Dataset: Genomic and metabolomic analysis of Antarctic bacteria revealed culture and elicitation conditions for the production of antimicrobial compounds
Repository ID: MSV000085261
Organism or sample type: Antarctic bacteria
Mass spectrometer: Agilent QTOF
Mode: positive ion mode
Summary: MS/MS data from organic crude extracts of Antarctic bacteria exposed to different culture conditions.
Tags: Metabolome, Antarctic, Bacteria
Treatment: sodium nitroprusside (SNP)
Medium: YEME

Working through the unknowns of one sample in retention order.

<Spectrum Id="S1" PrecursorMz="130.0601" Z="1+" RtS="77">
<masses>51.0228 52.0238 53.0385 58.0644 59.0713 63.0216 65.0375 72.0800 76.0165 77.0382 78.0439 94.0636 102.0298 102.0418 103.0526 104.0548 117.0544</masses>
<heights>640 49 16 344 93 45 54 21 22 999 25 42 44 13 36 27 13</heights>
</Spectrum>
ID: Ion formula probably C4H8N3O2+. May be an in-source fragment. Some main peaks are unassigned, so the spectrum may be mixed.

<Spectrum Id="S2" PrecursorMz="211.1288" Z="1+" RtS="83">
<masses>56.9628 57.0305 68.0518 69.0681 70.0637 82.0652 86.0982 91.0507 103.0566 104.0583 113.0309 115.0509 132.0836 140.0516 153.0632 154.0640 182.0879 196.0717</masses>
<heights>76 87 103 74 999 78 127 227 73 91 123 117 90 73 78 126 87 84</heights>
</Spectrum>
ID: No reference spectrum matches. Candidate ion formulas, none certain: C7H19N2O5+ (51% of fragment height). By mass alone: 69.0681 C5H9+.

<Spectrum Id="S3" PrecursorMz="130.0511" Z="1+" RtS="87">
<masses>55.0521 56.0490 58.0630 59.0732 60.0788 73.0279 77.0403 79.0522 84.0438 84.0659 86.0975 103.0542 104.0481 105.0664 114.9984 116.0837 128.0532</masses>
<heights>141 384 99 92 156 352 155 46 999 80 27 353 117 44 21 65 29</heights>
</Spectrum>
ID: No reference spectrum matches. No formula scored well. By mass alone: 73.0279 C3H5O2+, 56.0490 C3H6N+.
